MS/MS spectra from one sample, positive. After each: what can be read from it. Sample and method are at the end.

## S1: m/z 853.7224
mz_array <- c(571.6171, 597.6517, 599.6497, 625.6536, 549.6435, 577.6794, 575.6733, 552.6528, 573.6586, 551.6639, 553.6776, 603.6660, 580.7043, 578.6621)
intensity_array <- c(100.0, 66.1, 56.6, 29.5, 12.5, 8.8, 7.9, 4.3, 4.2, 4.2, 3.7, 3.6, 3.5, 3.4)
annotation <- c("C41H79+", NA, "C43H83+", NA, NA, NA, NA, NA, NA, NA, NA, NA, NA, NA)
What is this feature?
Ion formula probably C53H98NaO6+. Eluted at 70.5 min.

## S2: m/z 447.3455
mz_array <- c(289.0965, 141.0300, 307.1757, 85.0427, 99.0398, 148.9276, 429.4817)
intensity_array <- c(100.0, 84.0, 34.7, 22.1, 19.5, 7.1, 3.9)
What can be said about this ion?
Ion formula probably C28H47O4+. A better scan would help confirm this. Much of the strong signal is not assigned to this ion. Eluted at 68.9 min.

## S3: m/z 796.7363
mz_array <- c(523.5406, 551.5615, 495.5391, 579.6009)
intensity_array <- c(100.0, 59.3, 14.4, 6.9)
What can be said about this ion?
Composition C49H98NO6+; not identified further. A better scan would help confirm this. Eluted at 70.6 min.

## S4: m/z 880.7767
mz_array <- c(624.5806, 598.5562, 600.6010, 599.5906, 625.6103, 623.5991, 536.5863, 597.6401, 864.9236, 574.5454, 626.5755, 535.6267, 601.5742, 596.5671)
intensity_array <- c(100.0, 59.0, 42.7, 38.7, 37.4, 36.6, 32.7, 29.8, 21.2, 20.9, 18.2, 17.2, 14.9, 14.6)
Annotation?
Ion formula probably C57H102NO5+. This ion alone may not settle the call. Eluted at 70.8 min.

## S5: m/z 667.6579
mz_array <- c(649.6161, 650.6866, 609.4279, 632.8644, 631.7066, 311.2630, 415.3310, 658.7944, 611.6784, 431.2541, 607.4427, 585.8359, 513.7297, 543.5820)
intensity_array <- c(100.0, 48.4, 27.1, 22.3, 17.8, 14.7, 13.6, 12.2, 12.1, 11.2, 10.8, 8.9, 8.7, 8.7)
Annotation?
Ion formula probably C43H87O4+. A better scan would help confirm this. Eluted at 69.4 min.

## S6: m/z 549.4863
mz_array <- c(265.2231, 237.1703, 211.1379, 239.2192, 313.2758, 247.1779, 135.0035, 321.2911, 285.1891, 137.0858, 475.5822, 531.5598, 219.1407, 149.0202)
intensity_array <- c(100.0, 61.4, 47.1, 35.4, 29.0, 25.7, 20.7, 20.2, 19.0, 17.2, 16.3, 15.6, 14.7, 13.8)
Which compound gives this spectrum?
Composition C35H65O4+; not identified further. A better scan would help confirm this. Eluted at 69.6 min.

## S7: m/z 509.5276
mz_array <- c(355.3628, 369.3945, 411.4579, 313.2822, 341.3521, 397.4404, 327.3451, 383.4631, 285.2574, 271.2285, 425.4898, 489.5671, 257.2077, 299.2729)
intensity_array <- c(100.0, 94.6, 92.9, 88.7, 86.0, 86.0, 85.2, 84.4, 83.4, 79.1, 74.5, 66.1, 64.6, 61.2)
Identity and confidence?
Ion formula probably C34H69O2+. A better scan would help confirm this. Much of the strong signal is not assigned to this ion. Eluted at 68.8 min.

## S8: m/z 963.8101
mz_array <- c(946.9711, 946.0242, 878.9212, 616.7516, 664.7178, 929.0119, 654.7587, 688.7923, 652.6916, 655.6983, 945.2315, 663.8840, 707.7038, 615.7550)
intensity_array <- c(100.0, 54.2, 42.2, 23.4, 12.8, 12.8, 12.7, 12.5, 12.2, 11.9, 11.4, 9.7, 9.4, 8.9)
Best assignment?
Ion formula probably C61H107N2O6+. This ion alone may not settle the call. Eluted at 70.3 min.

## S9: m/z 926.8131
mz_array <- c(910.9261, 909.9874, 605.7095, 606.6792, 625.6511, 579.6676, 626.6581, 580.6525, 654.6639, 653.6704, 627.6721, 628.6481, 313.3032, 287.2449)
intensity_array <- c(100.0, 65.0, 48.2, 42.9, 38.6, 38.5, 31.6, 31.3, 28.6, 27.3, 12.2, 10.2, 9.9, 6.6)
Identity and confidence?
Ion formula probably C59H108NO6+. Eluted at 71.1 min.

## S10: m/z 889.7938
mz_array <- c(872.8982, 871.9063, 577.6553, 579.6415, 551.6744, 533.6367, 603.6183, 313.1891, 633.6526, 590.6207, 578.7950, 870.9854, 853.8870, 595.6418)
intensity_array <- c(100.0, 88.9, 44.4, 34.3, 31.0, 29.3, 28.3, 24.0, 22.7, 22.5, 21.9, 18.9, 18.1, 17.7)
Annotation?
Ion formula probably C55H105N2O6+. This ion alone may not settle the call. Eluted at 70.5 min.

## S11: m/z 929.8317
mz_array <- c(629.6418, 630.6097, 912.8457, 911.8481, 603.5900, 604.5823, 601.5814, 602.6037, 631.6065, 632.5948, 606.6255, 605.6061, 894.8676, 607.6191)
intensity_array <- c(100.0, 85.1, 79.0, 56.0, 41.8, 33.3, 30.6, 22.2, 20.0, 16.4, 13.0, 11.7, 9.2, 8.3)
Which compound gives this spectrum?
Ion formula probably C59H110NO6+. The selected precursor is its M+1 isotope peak. Eluted at 71.3 min.

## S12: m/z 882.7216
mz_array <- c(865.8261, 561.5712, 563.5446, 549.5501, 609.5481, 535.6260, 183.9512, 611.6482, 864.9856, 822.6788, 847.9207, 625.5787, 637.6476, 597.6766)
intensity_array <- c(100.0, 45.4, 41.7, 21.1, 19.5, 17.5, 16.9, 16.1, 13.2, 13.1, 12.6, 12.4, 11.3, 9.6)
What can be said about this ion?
Ion formula probably C52H99NO7P+. The selected precursor is its M+2 isotope peak. Eluted at 69.3 min.

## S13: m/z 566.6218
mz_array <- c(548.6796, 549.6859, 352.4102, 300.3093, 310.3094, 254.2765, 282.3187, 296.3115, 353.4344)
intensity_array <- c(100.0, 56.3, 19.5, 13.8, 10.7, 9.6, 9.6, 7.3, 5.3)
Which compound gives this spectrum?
Composition C38H80NO+; not identified further. A better scan would help confirm this. Eluted at 69.0 min.

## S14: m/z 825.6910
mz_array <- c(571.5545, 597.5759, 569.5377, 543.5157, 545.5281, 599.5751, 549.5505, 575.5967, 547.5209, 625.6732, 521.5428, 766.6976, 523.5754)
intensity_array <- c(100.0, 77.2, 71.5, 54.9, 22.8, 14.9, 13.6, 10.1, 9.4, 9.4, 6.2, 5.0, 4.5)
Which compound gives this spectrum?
Composition C51H94NaO6+; not identified further. A better scan would help confirm this. Eluted at 69.7 min.

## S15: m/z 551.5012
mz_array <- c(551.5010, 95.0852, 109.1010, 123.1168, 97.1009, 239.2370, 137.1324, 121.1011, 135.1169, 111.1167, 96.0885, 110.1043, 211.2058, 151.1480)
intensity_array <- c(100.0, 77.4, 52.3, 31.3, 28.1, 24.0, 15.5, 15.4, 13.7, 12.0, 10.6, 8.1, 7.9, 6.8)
annotation <- c("precursor", "C7H11+", "C8H13+", "C9H15+", "C7H13+", "C16H31O+", "C10H17+", "C9H13+", "C10H15+", "C8H15+", NA, NA, "C14H27O+", "C11H19+")
What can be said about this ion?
Composition C35H67O4+; not identified further. Likely class: Glycerolipids. A better scan would help confirm this. (p = 0.91). Eluted at 70.5 min.

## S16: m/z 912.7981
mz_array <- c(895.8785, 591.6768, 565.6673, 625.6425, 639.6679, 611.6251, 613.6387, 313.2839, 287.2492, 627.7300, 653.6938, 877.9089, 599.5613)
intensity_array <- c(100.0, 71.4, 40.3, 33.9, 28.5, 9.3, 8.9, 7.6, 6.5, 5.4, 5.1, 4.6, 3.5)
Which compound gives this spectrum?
Ion formula probably C58H106NO6+. Eluted at 70.8 min.

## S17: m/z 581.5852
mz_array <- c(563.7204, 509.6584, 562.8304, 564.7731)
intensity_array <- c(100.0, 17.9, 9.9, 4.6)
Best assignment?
Ion formula probably C38H77O3+. This ion alone may not settle the call. Eluted at 68.8 min.

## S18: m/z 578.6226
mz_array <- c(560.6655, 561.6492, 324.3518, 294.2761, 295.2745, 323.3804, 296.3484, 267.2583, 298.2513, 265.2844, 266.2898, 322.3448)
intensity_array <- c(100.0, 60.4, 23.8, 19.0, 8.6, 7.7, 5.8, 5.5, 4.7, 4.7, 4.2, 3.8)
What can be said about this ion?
Composition C39H80NO+; not identified further. A better scan would help confirm this. Eluted at 69.1 min.

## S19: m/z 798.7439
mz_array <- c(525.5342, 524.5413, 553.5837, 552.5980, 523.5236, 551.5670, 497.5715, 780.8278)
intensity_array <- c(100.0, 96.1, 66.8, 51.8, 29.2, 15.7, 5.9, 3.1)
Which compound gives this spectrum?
Ion formula probably C49H98NO6+. The selected precursor is its M+2 isotope peak. Eluted at 70.4 min.

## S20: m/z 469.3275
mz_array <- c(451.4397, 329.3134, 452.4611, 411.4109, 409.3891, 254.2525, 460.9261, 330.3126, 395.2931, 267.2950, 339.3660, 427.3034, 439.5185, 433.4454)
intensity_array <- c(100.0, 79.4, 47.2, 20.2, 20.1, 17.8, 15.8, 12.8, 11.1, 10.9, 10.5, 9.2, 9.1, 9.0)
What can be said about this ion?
Ion formula probably C28H46NaO4+. This ion alone may not settle the call. Eluted at 69.1 min.

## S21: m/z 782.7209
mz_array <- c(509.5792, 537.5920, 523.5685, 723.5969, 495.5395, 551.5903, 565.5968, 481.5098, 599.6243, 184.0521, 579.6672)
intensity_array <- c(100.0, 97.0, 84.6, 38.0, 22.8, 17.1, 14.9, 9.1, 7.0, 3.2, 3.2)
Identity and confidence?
Ion formula probably C48H96NO6+. Eluted at 70.1 min.

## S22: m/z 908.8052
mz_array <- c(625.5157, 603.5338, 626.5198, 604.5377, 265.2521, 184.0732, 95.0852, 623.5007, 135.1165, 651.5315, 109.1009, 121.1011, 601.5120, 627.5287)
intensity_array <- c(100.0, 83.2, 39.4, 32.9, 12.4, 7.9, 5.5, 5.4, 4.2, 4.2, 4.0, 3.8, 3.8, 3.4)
annotation <- c("C41H69O4+", "C39H71O4+", NA, NA, "C18H33O+", NA, "C7H11+", "C41H67O4+", "C10H15+", "C43H71O4+", "C8H13+", NA, NA, NA)
Which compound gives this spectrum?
Ion formula probably C59H106NO5+. This ion alone may not settle the call. (p = 0.90). Eluted at 71.3 min.

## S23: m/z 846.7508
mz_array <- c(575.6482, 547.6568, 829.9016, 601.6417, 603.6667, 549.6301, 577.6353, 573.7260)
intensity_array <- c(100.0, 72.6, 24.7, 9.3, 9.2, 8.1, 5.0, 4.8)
annotation <- c("C41H83+", NA, NA, NA, NA, NA, NA, NA)
Identity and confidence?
Ion formula probably C53H100NO6+. Eluted at 69.7 min.

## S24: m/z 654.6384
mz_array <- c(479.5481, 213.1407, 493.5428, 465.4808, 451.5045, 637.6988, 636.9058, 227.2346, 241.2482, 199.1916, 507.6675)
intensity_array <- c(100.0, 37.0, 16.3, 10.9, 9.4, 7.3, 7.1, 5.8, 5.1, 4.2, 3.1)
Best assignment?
Ion formula probably C41H84NO4+. A better scan would help confirm this. Much of the strong signal is not assigned to this ion. Eluted at 69.9 min.

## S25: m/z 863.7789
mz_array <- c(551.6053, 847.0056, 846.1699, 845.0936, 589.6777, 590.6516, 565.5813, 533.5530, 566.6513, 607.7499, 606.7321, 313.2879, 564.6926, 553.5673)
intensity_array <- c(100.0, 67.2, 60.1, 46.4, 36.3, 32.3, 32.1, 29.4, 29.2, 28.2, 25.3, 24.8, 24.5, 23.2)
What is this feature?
Ion formula probably C53H103N2O6+. This ion alone may not settle the call. Eluted at 70.4 min.

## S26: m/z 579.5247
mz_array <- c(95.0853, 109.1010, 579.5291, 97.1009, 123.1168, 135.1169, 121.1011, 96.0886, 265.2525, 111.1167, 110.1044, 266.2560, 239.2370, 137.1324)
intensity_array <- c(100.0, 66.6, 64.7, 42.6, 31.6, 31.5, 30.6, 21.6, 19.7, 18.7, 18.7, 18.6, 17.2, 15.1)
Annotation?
Fragments with one fitting formula: 137.1324 C10H17+, 135.1169 C10H15+, 123.1168 C9H15+, 121.1011 C9H13+, 111.1167 C8H15+, 109.1010 C8H13+, 97.1009 C7H13+, 95.0853 C7H11+. Tentative formulas, best first: C39H67N2O+ (69% of fragment height). Eluted at 71.2 min.

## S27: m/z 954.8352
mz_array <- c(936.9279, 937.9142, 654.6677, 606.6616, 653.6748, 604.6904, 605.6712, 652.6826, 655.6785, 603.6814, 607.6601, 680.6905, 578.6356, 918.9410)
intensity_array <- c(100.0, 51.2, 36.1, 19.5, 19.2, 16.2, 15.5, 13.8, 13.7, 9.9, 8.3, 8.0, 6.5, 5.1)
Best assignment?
Ion formula probably C61H110NO6+. The selected precursor is its M+2 isotope peak. Eluted at 71.1 min.

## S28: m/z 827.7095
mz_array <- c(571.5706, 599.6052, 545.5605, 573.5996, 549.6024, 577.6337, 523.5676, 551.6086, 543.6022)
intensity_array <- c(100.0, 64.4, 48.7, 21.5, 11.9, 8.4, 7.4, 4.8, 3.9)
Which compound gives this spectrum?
Composition C51H96NaO6+; not identified further. A better scan would help confirm this. Eluted at 70.5 min.

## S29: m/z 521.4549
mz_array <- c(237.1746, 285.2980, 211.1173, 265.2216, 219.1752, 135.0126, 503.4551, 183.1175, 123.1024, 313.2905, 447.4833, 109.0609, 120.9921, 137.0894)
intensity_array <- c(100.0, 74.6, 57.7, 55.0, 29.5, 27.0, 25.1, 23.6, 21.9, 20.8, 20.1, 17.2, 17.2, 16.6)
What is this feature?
Ion formula probably C33H61O4+. Much of the strong signal is not assigned to this ion. Eluted at 69.7 min.

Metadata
Sample origin: Homo sapiens
Mass spectrometer: LTQ Orbitrap Velos
Method: lipidomics, positive mode
Time: 7 hours
Treatment: mock infection
Material: Calu-3 2B4 cells
Title: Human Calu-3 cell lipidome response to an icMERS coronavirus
